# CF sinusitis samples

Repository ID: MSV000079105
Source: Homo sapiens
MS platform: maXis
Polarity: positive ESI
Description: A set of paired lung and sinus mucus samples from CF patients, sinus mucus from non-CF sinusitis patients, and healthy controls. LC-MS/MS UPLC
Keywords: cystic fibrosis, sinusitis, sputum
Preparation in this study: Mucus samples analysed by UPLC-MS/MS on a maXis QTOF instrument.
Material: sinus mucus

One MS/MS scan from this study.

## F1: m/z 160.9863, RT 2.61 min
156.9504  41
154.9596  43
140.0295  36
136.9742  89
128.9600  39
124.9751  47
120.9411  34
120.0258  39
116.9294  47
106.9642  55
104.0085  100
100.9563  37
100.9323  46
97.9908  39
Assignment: Likely inorganic or metal-containing ion. Confidence 0.65.
